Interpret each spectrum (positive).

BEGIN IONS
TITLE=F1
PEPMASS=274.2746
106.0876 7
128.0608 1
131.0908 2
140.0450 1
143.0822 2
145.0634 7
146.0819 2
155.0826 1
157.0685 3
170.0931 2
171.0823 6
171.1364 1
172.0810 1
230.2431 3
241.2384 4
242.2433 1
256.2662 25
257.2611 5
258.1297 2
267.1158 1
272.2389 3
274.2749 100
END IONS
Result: Best ion formula, uncertain: C16H36NO2+. RT 296 s.

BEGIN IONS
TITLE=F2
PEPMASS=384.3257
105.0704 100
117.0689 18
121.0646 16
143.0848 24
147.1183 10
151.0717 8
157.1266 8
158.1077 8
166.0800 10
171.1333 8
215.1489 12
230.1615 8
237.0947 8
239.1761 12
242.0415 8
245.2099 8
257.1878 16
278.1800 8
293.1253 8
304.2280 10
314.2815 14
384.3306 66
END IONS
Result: Ranked ion formulas (unconfirmed): C26H42NO+ (score 0.77, explains 46%). The first would be C26H41NO as [M+H]+. Assuming C26H42NO+: assigned ions: 314.2815 C22H36N+, 257.1878 C18H25O+, 143.0848 C11H11+, 121.0646 C8H9O+, 117.0689 C9H9+, 105.0704 C8H9+. RT 304 s.

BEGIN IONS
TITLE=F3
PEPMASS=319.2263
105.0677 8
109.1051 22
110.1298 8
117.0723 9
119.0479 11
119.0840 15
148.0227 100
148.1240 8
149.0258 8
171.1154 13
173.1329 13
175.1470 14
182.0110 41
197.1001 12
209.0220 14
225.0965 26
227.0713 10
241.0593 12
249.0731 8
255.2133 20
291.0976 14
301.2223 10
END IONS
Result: Best ion formula, uncertain: C20H31O3+. Much of the strong signal is not assigned to this ion. RT 309 s.

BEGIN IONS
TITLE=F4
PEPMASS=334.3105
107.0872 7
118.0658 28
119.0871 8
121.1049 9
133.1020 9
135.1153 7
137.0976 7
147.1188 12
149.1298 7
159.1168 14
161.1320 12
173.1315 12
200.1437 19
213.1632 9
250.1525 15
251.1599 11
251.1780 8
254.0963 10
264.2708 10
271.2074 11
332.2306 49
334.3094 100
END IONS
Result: Fragments with one fitting formula: 133.1020 C10H13+, 118.0658 C8H8N+. RT 302 s.

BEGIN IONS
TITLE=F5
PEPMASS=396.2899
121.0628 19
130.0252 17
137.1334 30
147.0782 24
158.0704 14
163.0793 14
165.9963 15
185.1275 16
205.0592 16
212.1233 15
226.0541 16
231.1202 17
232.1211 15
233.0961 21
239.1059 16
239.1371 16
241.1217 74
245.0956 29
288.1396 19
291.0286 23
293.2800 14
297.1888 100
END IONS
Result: Best ion formula, uncertain: C26H38NO2+. Much of the strong signal is not assigned to this ion. RT 306 s.

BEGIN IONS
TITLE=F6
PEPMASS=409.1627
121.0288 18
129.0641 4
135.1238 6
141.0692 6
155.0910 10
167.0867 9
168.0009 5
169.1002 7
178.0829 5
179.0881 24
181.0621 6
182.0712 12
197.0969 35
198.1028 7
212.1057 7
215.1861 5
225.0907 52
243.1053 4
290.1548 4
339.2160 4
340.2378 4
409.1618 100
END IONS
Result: Best ion formula, uncertain: C22H26NaO6+. A better scan would help confirm this. (p = 0.66). RT 303 s.
Peak assignments: 121.0288: C7H5O2+; 141.0692: C11H9+; 167.0867: C13H11+; 169.1002: C13H13+; 181.0621: C11H10NaO+; 197.0969: C14H13O+; 225.0907: C15H13O2+; 409.1618: C22H26NaO6+ precursor

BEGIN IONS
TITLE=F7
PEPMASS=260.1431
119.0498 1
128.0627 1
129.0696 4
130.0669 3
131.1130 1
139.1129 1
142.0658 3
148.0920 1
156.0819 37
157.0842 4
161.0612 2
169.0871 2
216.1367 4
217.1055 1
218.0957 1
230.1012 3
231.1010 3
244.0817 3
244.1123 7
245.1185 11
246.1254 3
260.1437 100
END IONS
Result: Best ion formula, uncertain: C19H18N+. (p = 0.64). RT 288 s.
Peak assignments: 129.0696: C10H9+; 142.0658: C10H8N+; 156.0819: C11H10N+; 244.1123: C18H14N+ (CH4 lost); 260.1437: C19H18N+ precursor

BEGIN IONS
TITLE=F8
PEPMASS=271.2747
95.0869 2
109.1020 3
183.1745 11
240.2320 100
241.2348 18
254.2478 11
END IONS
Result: [M+H]+ of C16H34N2O; a weak lead is N-[3-(methylamino)propyl]dodecanamide, CCCCCCCCCCCC(=O)NCCCNC or something close to it. (p = 0.66). RT 294 s.
Peak assignments: 183.1745: C12H23O+ (C4H12N2 lost); 240.2320: C15H30NO+ (CH5N lost); 254.2478: C16H32NO+ (NH3 lost)
Chance of each structure for C16H34N2O [M+H]+: N-[3-(methylamino)propyl]dodecanamide, CCCCCCCCCCCC(=O)NCCCNC, p=66%; something else, p=34%

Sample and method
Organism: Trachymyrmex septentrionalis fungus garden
MS platform: maXis
Study design: Fungus garden extracts from Trachymyrmex septentrionalis ant colonies were profiled by LC-MS/MS to test an ion identity networking workflow. The design is observational across colonies, with methanol blanks and a standard mix.
Material: fungus garden
Extract: dichloromethane-methanol 2:1
Latitude and longitude as deposited: 35.88 N, 78.76 W
Method: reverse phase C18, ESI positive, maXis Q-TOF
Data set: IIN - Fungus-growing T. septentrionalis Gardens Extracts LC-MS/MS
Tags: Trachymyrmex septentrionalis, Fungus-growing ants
